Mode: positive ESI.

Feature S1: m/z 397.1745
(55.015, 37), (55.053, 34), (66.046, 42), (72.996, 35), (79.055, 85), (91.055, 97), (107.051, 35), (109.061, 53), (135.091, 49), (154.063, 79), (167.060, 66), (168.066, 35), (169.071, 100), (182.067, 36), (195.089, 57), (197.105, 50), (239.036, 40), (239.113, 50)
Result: Low-mass fragments fit 79.055 C6H7+, 55.053 C4H7+. Formula: undetermined. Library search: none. Eluted at 1.6 min.

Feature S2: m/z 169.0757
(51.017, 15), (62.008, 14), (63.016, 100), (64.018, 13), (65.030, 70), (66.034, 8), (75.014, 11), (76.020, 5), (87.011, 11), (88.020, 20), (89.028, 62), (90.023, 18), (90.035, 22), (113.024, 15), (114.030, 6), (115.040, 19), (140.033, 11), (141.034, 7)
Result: Composition C11H9N2+; not identified further. This scan alone may not settle the call. Much of the strong signal is not assigned to this ion. Eluted at 1.0 min.

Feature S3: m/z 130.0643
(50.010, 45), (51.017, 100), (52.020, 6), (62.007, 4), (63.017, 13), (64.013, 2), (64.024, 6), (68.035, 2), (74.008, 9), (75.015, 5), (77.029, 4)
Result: Tentative composition C9H8N+. Much of the strong signal is not assigned to this ion. Eluted at 1.4 min.

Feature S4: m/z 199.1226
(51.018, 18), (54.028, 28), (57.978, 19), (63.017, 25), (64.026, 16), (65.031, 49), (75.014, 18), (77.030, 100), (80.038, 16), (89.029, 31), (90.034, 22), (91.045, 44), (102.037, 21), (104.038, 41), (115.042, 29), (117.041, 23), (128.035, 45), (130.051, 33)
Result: Composition C13H15N2+; not identified further. This scan alone may not settle the call. Much of the strong signal is not assigned to this ion. Eluted at 1.2 min.

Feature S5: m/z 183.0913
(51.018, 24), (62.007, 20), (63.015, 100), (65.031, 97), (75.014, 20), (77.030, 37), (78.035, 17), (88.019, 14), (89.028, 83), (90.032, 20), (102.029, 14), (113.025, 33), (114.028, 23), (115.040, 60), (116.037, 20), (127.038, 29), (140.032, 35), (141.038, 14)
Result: Tentative composition C12H11N2+. This scan alone may not settle the call. Much of the strong signal is not assigned to this ion. Eluted at 1.1 min.

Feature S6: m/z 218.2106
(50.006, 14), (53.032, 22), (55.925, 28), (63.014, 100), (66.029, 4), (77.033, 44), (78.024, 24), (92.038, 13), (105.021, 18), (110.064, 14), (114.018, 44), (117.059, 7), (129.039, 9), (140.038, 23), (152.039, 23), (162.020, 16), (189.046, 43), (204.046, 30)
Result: Tentative composition C12H28NO2+. This scan alone may not settle the call. Much of the strong signal is not assigned to this ion. Eluted at 1.4 min.

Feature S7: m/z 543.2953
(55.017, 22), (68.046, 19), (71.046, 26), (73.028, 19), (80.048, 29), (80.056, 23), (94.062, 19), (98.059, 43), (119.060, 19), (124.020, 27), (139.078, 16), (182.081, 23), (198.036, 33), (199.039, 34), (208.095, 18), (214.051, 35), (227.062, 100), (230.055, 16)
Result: Low-mass fragments fit 73.028 C3H5O2+, 55.017 C3H3O+. Formula: undetermined. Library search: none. Eluted at 1.6 min.

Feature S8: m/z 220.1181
(51.024, 31) C4H3+, (53.014, 100) C2HN2+, (54.014, 23), (55.029, 17) C2H3N2+, (65.012, 16) C3HN2+, (67.028, 5) C3H3N2+, (70.042, 17), (77.039, 13) C6H5+, (79.055, 7) C6H7+, (80.025, 27) C3H2N3+, (81.010, 15), (94.063, 10), (114.046, 15), (119.032, 10), (120.077, 16), (129.039, 13), (139.039, 13), (178.064, 6)
Result: Ion C10H14N5O+, likely [M+H]+ of C10H13N5O; structure open. (p = 0.70). Eluted at 1.3 min.

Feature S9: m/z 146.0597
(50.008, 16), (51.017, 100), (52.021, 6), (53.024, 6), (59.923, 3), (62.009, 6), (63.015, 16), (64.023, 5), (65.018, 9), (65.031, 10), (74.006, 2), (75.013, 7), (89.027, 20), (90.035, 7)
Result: Composition C9H8NO+; not identified further. Much of the strong signal is not assigned to this ion. Eluted at 1.1 min.

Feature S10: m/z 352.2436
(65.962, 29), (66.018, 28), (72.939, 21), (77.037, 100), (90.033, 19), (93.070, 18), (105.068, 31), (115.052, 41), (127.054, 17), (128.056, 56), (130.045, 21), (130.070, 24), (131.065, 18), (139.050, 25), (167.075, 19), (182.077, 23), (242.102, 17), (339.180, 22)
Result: Formula: undetermined. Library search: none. Eluted at 1.6 min.

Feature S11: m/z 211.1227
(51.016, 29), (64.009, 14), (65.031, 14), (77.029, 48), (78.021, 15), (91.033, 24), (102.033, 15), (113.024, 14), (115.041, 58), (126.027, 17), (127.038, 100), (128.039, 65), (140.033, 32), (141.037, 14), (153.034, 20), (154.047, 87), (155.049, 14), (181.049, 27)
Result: Tentative composition C14H15N2+. This scan alone may not settle the call. Much of the strong signal is not assigned to this ion. Eluted at 1.3 min.

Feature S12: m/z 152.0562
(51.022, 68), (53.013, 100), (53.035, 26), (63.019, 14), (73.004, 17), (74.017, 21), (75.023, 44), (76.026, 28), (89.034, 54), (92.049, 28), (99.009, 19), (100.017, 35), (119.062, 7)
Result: Composition C5H6N5O+; not identified further. This scan alone may not settle the call. Much of the strong signal is not assigned to this ion. Eluted at 1.3 min.

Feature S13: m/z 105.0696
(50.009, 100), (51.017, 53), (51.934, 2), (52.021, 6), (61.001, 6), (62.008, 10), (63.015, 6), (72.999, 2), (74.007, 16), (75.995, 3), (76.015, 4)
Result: Composition C8H9+; not identified further. Much of the strong signal is not assigned to this ion. Eluted at 1.4 min.

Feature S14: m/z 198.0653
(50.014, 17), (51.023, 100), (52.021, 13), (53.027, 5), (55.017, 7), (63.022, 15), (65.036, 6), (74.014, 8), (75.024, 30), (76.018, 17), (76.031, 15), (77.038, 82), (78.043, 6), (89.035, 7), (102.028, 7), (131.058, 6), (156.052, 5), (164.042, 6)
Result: Candidate ion formulas, none certain: C11H8N3O+ 0.80; C10H13ClNO+ 0.18. The first would be C11H7N3O as [M+H]+. Assuming C11H8N3O+: main product ions: 77.038 C6H5+, 63.022 C5H3+, 55.017 C3H3O+, 51.023 C4H3+. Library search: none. Eluted at 1.3 min.

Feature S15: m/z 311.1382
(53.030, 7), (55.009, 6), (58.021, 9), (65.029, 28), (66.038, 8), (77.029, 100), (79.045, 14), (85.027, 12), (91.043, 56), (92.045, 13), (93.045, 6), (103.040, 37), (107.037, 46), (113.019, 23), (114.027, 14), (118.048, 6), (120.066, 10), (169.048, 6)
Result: Composition C18H19N2O3+; not identified further. This scan alone may not settle the call. Much of the strong signal is not assigned to this ion. Eluted at 1.2 min.

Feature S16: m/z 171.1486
(50.016, 23), (51.023, 100) C4H3+, (53.002, 11) C3HO+, (56.013, 30) C2H2NO+, (63.025, 22), (64.017, 25) C4H2N+, (65.042, 15), (69.041, 33), (72.043, 50) C3H6NO+ loss of C6H13N, (75.020, 12), (77.038, 89) C6H5+ loss of C3H14N2O, (89.040, 40) C7H5+ loss of C2H14N2O, (101.041, 5), (102.044, 18), (128.046, 13), (142.066, 21)
Result: Ion C9H19N2O+, likely [M+H]+ of C9H18N2O; structure open. This scan alone may not settle the call. (p = 0.86). Eluted at 1.6 min.

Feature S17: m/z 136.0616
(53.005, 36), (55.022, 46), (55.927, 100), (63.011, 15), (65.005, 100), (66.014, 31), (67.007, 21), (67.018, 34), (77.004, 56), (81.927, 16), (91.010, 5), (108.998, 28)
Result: Tentative composition C5H6N5+. Much of the strong signal is not assigned to this ion. Eluted at 1.1 min.

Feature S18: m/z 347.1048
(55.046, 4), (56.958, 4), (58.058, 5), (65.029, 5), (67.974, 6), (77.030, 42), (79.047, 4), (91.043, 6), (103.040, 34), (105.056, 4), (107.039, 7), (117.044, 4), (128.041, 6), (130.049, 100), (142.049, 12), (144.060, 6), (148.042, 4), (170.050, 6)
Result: Candidate ion formulas, none certain: C17H19N2O4S+ 0.60. The first would be C17H18N2O4S as [M+H]+. Assuming C17H19N2O4S+: fragment formulas: 148.042 C5H10NO2S+, 142.049 C6H8NO3+, 130.049 C5H8NO3+, 117.044 C7H5N2+. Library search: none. Eluted at 1.2 min.

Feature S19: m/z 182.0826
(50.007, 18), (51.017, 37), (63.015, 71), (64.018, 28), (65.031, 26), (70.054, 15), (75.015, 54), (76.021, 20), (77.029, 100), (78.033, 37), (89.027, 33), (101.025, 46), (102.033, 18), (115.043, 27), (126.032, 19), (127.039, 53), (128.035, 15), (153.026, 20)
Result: Candidate ion formulas, none certain: C6H16NO3S+ 0.16. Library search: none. Eluted at 1.3 min.

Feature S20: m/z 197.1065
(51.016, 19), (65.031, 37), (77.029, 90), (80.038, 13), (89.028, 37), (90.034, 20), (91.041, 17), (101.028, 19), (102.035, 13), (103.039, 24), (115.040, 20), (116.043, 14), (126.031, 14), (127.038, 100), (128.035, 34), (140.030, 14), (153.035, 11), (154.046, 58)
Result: Tentative composition C13H13N2+. This scan alone may not settle the call. Much of the strong signal is not assigned to this ion. Eluted at 1.2 min.

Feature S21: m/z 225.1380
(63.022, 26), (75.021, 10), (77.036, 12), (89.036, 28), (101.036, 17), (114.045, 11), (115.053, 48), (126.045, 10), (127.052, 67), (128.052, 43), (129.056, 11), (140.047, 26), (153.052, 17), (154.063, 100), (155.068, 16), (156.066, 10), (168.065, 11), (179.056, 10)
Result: Composition C15H17N2+; not identified further. This scan alone may not settle the call. Much of the strong signal is not assigned to this ion. Eluted at 1.4 min.

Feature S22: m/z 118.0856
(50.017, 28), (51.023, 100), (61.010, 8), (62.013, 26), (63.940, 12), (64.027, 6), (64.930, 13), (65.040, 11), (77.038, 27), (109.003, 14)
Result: Composition C5H12NO2+; not identified further. This scan alone may not settle the call. Much of the strong signal is not assigned to this ion. Eluted at 1.6 min.

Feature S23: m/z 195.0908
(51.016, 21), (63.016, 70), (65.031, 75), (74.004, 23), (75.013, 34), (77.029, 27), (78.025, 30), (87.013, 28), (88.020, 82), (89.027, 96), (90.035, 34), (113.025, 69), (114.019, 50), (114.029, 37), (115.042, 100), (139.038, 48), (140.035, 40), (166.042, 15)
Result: Composition C13H11N2+; not identified further. This scan alone may not settle the call. Eluted at 1.1 min.

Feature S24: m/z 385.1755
(58.035, 32), (69.032, 43) C4H5O+, (78.032, 37), (86.058, 20), (87.062, 19), (92.021, 100), (96.065, 34), (130.063, 88), (131.021, 81), (154.067, 23), (157.068, 38), (158.059, 16) C10H8NO+, (167.061, 15) C11H7N2+, (179.062, 32), (195.089, 72), (208.081, 21), (245.073, 28), (301.113, 12)
Result: Tentative composition C21H25N2O5+. Another ion of the same compound would help confirm this. (p = 0.51). Eluted at 1.4 min.

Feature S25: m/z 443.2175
(67.055, 65) C5H7+, (69.036, 58), (91.055, 48) C7H7+, (95.008, 84), (98.058, 41), (105.067, 48), (107.058, 52) C4H8N2Na+, (119.058, 60) C5H8N2Na+, (129.070, 38) C10H9+, (136.072, 68), (144.076, 67), (145.071, 64), (145.095, 42), (158.054, 51), (159.092, 55) C10H11N2+, (180.078, 100) C11H11NNa+, (226.114, 63), (283.085, 44)
Result: Ion C28H28N4Na+, likely [2M+Na]+ of C14H14N2; structure open. Another ion of the same compound would help confirm this. (p = 0.79). Eluted at 1.5 min.

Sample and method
Sample origin: Antarctic bacteria
Mass spectrometer: Agilent QTOF
Study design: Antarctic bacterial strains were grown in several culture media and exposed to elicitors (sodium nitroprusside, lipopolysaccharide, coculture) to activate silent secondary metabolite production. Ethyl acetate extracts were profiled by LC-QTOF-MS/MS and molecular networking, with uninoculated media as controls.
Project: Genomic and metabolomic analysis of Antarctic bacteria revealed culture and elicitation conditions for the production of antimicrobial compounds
